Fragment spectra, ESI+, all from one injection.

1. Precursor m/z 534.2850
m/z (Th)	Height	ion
107.0492	100.0	C7H7O+
138.0551	95.3	C7H8NO2+
534.2860	54.4	C32H40NO6+ precursor
241.1952	34.6	C18H25+
230.0813	33.6	C13H12NO3+
161.1326	29.7	C12H17+
95.0856	29.1	C7H11+
109.1013	25.4	C8H13+
123.1169	23.2	C9H15+
119.0856	22.3	C9H11+
202.0863	22.0	C12H12NO2+
121.1012	21.9	C9H13+
185.1326	21.2	C14H17+
81.0699	20.6	C6H9+
137.1326	20.6	C10H17+
159.1169	20.3	C12H15+
232.0969	19.5	C13H14NO3+
133.1013	19.2	C10H13+
171.1168	19.2	C13H15+
269.1901	18.7	C19H25O+
321.2212	18.3	C23H29O+
107.0855	18.3	C8H11+
Likely formula C32H39NO6 ([M+H]+, ion C32H40NO6+). Elutes at 5.8 min.

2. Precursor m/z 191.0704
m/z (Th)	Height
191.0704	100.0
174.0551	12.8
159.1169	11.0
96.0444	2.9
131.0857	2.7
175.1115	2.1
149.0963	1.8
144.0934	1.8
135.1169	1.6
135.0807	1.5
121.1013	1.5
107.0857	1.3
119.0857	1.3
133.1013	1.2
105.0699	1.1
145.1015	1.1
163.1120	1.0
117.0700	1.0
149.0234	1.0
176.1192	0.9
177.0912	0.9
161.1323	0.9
Best ion formula, uncertain: C11H11O3+. A better scan would help confirm this. Elutes at 5.8 min.

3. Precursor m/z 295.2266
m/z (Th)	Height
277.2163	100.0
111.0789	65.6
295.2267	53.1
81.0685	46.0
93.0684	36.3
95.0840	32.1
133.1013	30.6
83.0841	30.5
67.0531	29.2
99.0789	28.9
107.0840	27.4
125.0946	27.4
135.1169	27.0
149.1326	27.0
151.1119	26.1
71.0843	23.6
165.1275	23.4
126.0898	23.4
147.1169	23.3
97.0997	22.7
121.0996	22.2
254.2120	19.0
Losses from the precursor: H2O to 277.2163. Small ions: 165.1275 C11H17O+, 151.1119 C10H15O+, 149.1326 C11H17+, 147.1169 C11H15+, 135.1169 C10H15+, 133.1013 C10H13+. No formula scored well. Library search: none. Elutes at 5.8 min.

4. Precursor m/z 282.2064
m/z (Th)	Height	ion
126.0914	100.0	C7H12NO+
70.0652	62.1	C4H8N+
282.2064	38.2	C16H28NO3+ precursor
84.0808	20.6	C5H10N+
102.0914	20.0	C5H12NO+
264.1960	10.0	C16H26NO2+ (H2O lost)
128.0706	8.0	C6H10NO2+
125.0962	4.3	C8H13O+
[M+H]+ of C16H27NO3; best candidate, uncertain: CC=CCCCCC(=O)C(C)C(=O)N1CCCC1CO. Elutes at 5.9 min.
Ranked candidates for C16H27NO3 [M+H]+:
- 65% CC=CCCCCC(=O)C(C)C(=O)N1CCCC1CO
- 9% 1-(2-methoxypyrrolidin-1-yl)-2-methyldec-8-ene-1,3-dione, CC=CCCCCC(=O)C(C)C(=O)N1CCCC1OC
- 26% not listed

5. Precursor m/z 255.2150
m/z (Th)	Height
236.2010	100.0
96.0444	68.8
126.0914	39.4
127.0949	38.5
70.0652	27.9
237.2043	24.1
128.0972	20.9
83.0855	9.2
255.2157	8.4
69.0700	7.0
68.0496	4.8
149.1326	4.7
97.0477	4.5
Best ion formula, uncertain: C15H28NO2+. What was isolated is the M+1 isotope of that ion. Elutes at 5.9 min.

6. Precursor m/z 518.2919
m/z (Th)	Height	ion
518.2910	100.0	C32H40NO5+ precursor
107.0492	99.0	C7H7O+
482.2689	42.7	C32H36NO3+ (2 H2O lost)
500.2798	38.8	C32H38NO4+ (H2O lost)
269.1901	29.3	C19H25O+
483.2547	28.3	C32H35O4+ (H2O + NH3 lost)
241.1951	25.7	C18H25+
161.1325	25.6	C12H17+
501.2660	20.8
171.1168	20.3	C13H15+
119.0856	17.1	C9H11+
133.1012	16.9	C10H13+
109.1012	16.8	C8H13+
95.0856	16.0	C7H11+
184.0734	15.4	C9H12O4+•
185.1325	15.2	C14H17+
243.2108	13.7	C18H27+
107.0855	13.4	C8H11+
123.1168	13.0	C9H15+
455.2583	12.7	C31H35O3+ (CH5NO2 lost)
267.2109	12.0	C20H27+
202.0864	11.8	C12H12NO2+
Likely formula C32H39NO5 ([M+H]+, ion C32H40NO5+). Elutes at 5.9 min.
Ranked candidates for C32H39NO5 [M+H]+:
- 15% C=CC1(C)C=C(C)C2C3C(Oc4ccc(cc4)CC4(O)NC(=O)C5(OC45)C(=O)C31)C1C(C)CC(C)CC21C
- 85% not listed

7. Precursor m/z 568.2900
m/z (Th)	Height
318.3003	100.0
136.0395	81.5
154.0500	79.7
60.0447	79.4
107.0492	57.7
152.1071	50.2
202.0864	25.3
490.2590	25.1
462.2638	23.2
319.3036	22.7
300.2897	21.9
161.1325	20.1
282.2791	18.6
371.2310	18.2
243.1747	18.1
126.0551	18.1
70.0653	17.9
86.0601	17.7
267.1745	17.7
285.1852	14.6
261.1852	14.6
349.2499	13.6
Small ions: 161.1325 C12H17+, 154.0500 C7H8NO3+, 152.1071 C9H14NO+, 126.0551 C6H8NO2+, 107.0492 C7H7O+, 86.0601 C4H8NO+, 70.0653 C4H8N+, 60.0447 C2H6NO+. No formula scored well. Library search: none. Elutes at 5.9 min.

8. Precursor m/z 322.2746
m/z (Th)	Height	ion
62.0603	100.0	C2H8NO+
322.2743	25.2	C20H36NO2+ precursor
60.0447	20.1	C2H6NO+
95.0856	11.9	C7H11+
81.0700	11.2	C6H9+
261.2215	6.9	C18H29O+ (C2H7NO lost)
67.0544	6.8	C5H7+
109.1012	6.4	C8H13+
93.0699	6.1	C7H9+
61.0480	6.0
243.2108	6.0	C18H27+ (C2H9NO2 lost)
70.0653	5.8	C4H8N+
121.1012	5.7	C9H13+
107.0856	5.7	C8H11+
274.9985	5.5
303.2986	5.4
135.1170	4.8	C10H15+
285.2885	4.3
A weak lead: NAE 18:3, C20H35NO2, [M+H]+. Elutes at 5.9 min.

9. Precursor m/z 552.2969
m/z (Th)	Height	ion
107.0492	100.0	C7H7O+
138.0551	86.8	C7H8NO2+
86.0601	66.2	C4H8NO+
516.2751	52.7	C32H38NO5+ (2 H2O lost)
70.0653	51.4	C4H8N+
161.1326	49.0	C12H17+
152.1070	47.4	C9H14NO+
270.1366	45.9
534.2856	41.9	C32H40NO6+ (H2O lost)
205.1589	36.0	C14H21O+
474.2650	35.5	C30H36NO4+ (C2H6O3 lost)
95.0856	34.3	C7H11+
232.0969	31.0	C13H14NO3+
123.1169	30.9	C9H15+
109.1012	29.1	C8H13+
230.0812	28.3	C13H12NO3+
81.0700	27.7	C6H9+
137.0598	25.2	C8H9O2+
119.0856	24.7	C9H11+
107.0856	23.7	C8H11+
255.1494	23.2
202.0863	23.0	C12H12NO2+
Likely formula C32H41NO7 ([M+H]+, ion C32H42NO7+). Elutes at 6.0 min.

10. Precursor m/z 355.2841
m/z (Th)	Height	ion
95.0856	100.0	C7H11+
263.2371	92.3	C18H31O+ (C3H8O3 lost)
81.0699	91.1	C6H9+
245.2264	83.7	C18H29+
109.1012	66.3	C8H13+
337.2736	61.5	C21H37O3+ (H2O lost)
67.0544	52.0	C5H7+
123.1168	41.4	C9H15+
121.1012	41.3	C9H13+
83.0855	35.6	C6H11+
69.0700	34.6	C5H9+
149.1326	28.1	C11H17+
97.1012	28.0	C7H13+
133.1013	27.9	C10H13+
135.1169	27.4	C10H15+
161.1325	26.6	C12H17+
107.0856	25.9	C8H11+
163.1481	25.5	C12H19+
175.1482	24.3	C13H19+
93.0699	22.5	C7H9+
147.1169	20.2	C11H15+
137.1326	18.4	C10H17+
Likely formula C21H38O4 ([M+H]+, ion C21H39O4+). Elutes at 6.0 min.

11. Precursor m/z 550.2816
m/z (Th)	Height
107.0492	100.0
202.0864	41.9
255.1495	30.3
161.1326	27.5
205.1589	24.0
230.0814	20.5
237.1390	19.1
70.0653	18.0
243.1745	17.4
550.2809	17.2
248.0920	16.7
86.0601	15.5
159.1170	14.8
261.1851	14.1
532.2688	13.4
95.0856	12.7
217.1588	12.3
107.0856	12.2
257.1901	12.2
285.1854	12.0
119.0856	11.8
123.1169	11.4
Small ions: 161.1326 C12H17+, 159.1170 C12H15+, 123.1169 C9H15+, 119.0856 C9H11+, 107.0856 C8H11+, 107.0492 C7H7O+, 95.0856 C7H11+, 86.0601 C4H8NO+, 70.0653 C4H8N+. No formula scored well. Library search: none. Elutes at 6.1 min.

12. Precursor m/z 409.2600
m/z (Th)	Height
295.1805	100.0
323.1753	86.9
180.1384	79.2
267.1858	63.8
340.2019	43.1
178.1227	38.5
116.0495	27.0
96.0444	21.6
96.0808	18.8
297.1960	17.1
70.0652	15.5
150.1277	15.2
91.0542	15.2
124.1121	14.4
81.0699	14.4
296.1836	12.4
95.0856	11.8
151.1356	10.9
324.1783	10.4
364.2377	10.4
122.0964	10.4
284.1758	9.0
Losses from the precursor: CH3NO to 364.2377. Candidate ion formulas, none certain: C24H33N4O2+ (93% of fragment height). The first would be C24H32N4O2 as [M+H]+. Under C24H33N4O2+: main product ions: 364.2377 C23H30N3O+, 340.2019 C20H26N3O2+, 323.1753 C20H23N2O2+, 297.1960 C19H25N2O+, 295.1805 C19H23N2O+, 284.1758 C17H22N3O+, 267.1858 C18H23N2+, 180.1384 C11H18NO+, 178.1227 C11H16NO+, 150.1277 C10H16N+, 124.1121 C8H14N+, 122.0964 C8H12N+, 116.0495 C8H6N+, 96.0808 C6H10N+, 96.0444 C5H6NO+, 95.0856 C7H11+, 91.0542 C7H7+, 81.0699 C6H9+, 70.0652 C4H8N+. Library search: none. Elutes at 6.1 min.

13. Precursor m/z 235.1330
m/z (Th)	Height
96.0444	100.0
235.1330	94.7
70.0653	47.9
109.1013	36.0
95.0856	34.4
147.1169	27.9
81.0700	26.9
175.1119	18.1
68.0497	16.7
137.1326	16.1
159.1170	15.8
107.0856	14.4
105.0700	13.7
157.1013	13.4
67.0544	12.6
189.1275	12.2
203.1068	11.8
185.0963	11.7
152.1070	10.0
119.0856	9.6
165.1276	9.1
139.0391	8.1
Losses from the precursor: CH4O to 203.1068, CH2O2 to 189.1275, C2H4O2 to 175.1119. Small ions: 165.1276 C11H17O+, 159.1170 C12H15+, 157.1013 C12H13+, 147.1169 C11H15+, 139.0391 C7H7O3+, 137.1326 C10H17+, 119.0856 C9H11+, 109.1013 C8H13+, 107.0856 C8H11+, 105.0700 C8H9+, 95.0856 C7H11+, 81.0700 C6H9+, 70.0653 C4H8N+, 68.0497 C4H6N+, 67.0544 C5H7+. No formula scored well. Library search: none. Elutes at 6.1 min.

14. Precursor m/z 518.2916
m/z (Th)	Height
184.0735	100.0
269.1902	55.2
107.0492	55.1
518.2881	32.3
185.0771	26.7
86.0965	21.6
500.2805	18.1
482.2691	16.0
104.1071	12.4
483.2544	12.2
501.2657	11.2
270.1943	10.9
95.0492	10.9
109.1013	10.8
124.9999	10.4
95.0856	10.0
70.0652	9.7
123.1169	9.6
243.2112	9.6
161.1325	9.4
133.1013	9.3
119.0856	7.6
Losses from the precursor: NH3 to 501.2657, H2O to 500.2805, H2O + NH3 to 483.2544. Small ions: 161.1325 C12H17+, 133.1013 C10H13+, 123.1169 C9H15+, 119.0856 C9H11+, 109.1013 C8H13+, 107.0492 C7H7O+, 104.1071 C5H14NO+, 95.0856 C7H11+, 95.0492 C6H7O+, 86.0965 C5H12N+, 70.0652 C4H8N+. No formula scored well. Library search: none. Elutes at 6.1 min.

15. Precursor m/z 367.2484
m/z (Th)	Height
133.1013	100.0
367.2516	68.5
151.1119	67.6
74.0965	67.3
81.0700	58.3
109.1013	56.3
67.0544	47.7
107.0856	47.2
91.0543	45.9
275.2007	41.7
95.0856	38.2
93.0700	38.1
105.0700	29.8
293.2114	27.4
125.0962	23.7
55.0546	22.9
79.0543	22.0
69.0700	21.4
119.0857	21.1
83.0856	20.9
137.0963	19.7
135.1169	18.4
Small ions: 151.1119 C10H15O+, 137.0963 C9H13O+, 135.1169 C10H15+, 133.1013 C10H13+, 125.0962 C8H13O+, 119.0857 C9H11+, 109.1013 C8H13+, 107.0856 C8H11+, 105.0700 C8H9+, 95.0856 C7H11+, 93.0700 C7H9+, 91.0543 C7H7+, 83.0856 C6H11+, 81.0700 C6H9+, 79.0543 C6H7+, 74.0965 C4H12N+, 69.0700 C5H9+, 67.0544 C5H7+, 55.0546 C4H7+. No formula scored well. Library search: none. Elutes at 6.1 min.

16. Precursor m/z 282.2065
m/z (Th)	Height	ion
282.2064	100.0	C16H28NO3+ precursor
70.0652	95.7	C4H8N+
84.0808	57.4	C5H10N+
102.0914	55.6	C5H12NO+
264.1959	26.0	C16H26NO2+ (H2O lost)
128.0707	23.1	C6H10NO2+
97.1012	20.1	C7H13+
126.0914	19.0	C7H12NO+
69.0700	19.0	C5H9+
83.0855	17.2	C6H11+
81.0699	15.6	C6H9+
95.0855	14.3	C7H11+
125.0962	12.9	C8H13O+
55.0546	9.6	C4H7+
67.0544	9.4	C5H7+
57.0702	8.9	C4H9+
109.1012	8.8	C8H13+
85.0648	8.2	C5H9O+
140.1070	8.0	C8H14NO+
71.0856	6.9	C5H11+
107.0856	6.8	C8H11+
111.1169	6.7	C8H15+
Tentatively CC=CCCCCC(=O)C(C)C(=O)N1CCCC1CO or a related isomer (C16H27NO3, [M+H]+). Elutes at 6.1 min.
Ranked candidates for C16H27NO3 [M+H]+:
- 21% CC=CCCCCC(=O)C(C)C(=O)N1CCCC1CO
- 79% not listed

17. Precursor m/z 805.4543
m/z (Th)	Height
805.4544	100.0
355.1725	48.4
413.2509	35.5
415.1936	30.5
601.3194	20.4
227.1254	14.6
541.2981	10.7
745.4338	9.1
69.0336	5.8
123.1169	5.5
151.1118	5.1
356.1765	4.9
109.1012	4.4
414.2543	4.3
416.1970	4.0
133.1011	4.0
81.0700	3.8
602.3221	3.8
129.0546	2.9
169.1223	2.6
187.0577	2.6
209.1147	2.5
Losses from the precursor: C2H4O2 to 745.4338. Small ions: 169.1223 C10H17O2+, 151.1118 C10H15O+, 133.1011 C10H13+, 129.0546 C6H9O3+, 123.1169 C9H15+, 109.1012 C8H13+, 81.0700 C6H9+, 69.0336 C4H5O+. No formula scored well. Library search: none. Elutes at 6.2 min.

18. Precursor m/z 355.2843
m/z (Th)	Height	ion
95.0856	100.0	C7H11+
81.0700	99.0	C6H9+
263.2372	71.5	C18H31O+ (C3H8O3 lost)
109.1013	62.4	C8H13+
67.0544	60.9	C5H7+
245.2266	56.2	C18H29+
337.2733	44.9	C21H37O3+ (H2O lost)
121.1013	43.2	C9H13+
83.0856	41.5	C6H11+
69.0700	40.1	C5H9+
123.1169	37.8	C9H15+
262.2249	36.0
93.0700	32.1	C7H9+
107.0856	31.2	C8H11+
97.1013	30.9	C7H13+
355.2845	30.2	C21H39O4+ precursor
135.1169	29.7	C10H15+
133.1013	27.9	C10H13+
161.1327	24.8	C12H17+
149.1326	24.7	C11H17+
163.1483	22.4	C12H19+
147.1170	21.6	C11H15+
Likely formula C21H38O4 ([M+H]+, ion C21H39O4+). Elutes at 6.2 min.

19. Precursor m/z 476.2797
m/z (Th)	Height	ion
269.1901	100.0	C19H25O+
107.0492	13.6	C7H7O+
270.1935	10.6
476.2829	9.7	C30H38NO4+ precursor
191.0703	8.4	C11H11O3+
145.0648	4.6	C10H9O+
Best ion formula, uncertain: C30H38NO4+. Elutes at 6.2 min.

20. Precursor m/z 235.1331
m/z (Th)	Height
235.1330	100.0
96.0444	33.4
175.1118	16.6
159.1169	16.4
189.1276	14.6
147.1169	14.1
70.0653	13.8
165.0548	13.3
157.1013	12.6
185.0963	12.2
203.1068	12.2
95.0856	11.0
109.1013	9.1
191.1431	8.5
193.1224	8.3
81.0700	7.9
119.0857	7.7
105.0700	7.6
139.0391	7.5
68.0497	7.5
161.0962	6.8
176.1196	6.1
Losses from the precursor: CH4O to 203.1068, CO2 to 191.1431, CH2O2 to 189.1276, C2H4O2 to 175.1118. Small ions: 159.1169 C12H15+, 157.1013 C12H13+, 147.1169 C11H15+, 139.0391 C7H7O3+, 119.0857 C9H11+, 109.1013 C8H13+, 105.0700 C8H9+, 95.0856 C7H11+, 81.0700 C6H9+, 70.0653 C4H8N+, 68.0497 C4H6N+. No formula scored well. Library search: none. Elutes at 6.3 min.

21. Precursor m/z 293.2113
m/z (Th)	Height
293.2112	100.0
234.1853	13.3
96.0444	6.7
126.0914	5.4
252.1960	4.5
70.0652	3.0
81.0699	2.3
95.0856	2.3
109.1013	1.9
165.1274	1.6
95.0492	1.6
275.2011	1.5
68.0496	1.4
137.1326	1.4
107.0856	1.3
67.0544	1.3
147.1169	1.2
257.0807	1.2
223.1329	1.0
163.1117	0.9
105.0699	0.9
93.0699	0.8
Losses from the precursor: H2O to 275.2011. Small ions: 165.1274 C11H17O+, 163.1117 C11H15O+, 147.1169 C11H15+, 137.1326 C10H17+, 109.1013 C8H13+, 107.0856 C8H11+, 105.0699 C8H9+, 95.0856 C7H11+, 95.0492 C6H7O+, 93.0699 C7H9+, 81.0699 C6H9+, 70.0652 C4H8N+, 68.0496 C4H6N+, 67.0544 C5H7+. No formula scored well. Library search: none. Elutes at 6.3 min.

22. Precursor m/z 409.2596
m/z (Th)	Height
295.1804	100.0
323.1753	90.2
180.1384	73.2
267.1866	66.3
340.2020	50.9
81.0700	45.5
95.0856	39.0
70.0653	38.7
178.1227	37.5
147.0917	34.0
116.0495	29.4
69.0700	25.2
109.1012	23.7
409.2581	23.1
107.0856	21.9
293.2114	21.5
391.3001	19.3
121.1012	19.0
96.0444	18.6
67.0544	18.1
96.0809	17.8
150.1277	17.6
Candidate ion formulas, none certain: C24H33N4O2+ (93% of fragment height). The first would be C24H32N4O2 as [M+H]+. Under C24H33N4O2+: assigned ions: 340.2020 C20H26N3O2+, 323.1753 C20H23N2O2+, 295.1804 C19H23N2O+, 267.1866 C18H23N2+, 180.1384 C11H18NO+, 178.1227 C11H16NO+, 150.1277 C10H16N+, 147.0917 C9H11N2+, 121.1012 C9H13+, 116.0495 C8H6N+, 109.1012 C8H13+, 107.0856 C8H11+, 96.0809 C6H10N+, 96.0444 C5H6NO+, 95.0856 C7H11+, 81.0700 C6H9+, 70.0653 C4H8N+, 69.0700 C5H9+, 67.0544 C5H7+. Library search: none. Elutes at 6.3 min.

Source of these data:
Study organism: Alternaria
MS platform: Q Exactive
Run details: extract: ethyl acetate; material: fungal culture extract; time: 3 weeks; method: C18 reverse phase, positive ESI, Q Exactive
Study: Chemical and Genetic Fungal Diversity
Keywords: LCMS, ALTERNARIA
